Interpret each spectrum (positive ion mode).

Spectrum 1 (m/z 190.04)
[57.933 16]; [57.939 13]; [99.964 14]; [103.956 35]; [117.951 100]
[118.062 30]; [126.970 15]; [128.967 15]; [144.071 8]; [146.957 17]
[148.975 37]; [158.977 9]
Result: Reads as inorganic or metal-containing ion. This scan alone may not settle the call. Estimated probability 0.78. RT 1011 s.

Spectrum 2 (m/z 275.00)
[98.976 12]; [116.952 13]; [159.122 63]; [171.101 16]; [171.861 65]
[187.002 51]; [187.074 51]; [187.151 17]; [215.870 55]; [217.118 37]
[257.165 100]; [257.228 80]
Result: Reads as inorganic or metal-containing ion. This scan alone may not settle the call. Estimated probability 0.78. RT 1010 s.

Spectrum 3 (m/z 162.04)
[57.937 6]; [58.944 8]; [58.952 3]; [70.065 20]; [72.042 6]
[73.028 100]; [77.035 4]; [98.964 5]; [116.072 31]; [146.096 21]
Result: By mass alone: 73.028 C3H5O2+. RT 1010 s.

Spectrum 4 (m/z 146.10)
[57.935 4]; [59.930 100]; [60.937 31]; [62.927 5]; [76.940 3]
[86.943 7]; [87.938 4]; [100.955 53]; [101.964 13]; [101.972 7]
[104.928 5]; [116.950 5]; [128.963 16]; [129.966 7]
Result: Reads as inorganic or metal-containing ion. Estimated probability 0.80. RT 1011 s.

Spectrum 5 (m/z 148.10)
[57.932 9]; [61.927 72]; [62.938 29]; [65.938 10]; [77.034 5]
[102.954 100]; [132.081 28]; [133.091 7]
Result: Reads as inorganic or metal-containing ion. Estimated probability 0.80. RT 1011 s.

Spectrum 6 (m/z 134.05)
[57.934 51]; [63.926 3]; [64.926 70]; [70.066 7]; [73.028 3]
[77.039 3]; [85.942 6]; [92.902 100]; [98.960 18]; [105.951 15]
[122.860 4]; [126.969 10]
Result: Reads as inorganic or metal-containing ion. Estimated probability 0.80. RT 1011 s.

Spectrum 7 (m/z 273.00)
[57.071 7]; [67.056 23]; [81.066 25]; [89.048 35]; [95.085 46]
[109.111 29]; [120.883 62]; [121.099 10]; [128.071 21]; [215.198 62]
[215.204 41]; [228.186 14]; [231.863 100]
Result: Reads as inorganic or metal-containing ion. This scan alone may not settle the call. Estimated probability 0.78. RT 1010 s.

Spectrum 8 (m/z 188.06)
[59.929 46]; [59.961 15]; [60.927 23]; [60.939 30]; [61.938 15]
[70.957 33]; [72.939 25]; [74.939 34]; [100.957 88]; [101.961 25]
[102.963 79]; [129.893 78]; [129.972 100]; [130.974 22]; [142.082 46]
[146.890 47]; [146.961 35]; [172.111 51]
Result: Reads as inorganic or metal-containing ion. This scan alone may not settle the call. Estimated probability 0.78. RT 1010 s.

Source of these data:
Organism: Mus musculus
Mass spectrometer: ABI Sciex 5600 TripleTOF
Sample: material: serum; genotype: wild type; treatment: none (chow diet); chromatography: Reversed phase; ACQUITY UPLC BEH C18 (100 x 2.1mm,1.7um)
Project: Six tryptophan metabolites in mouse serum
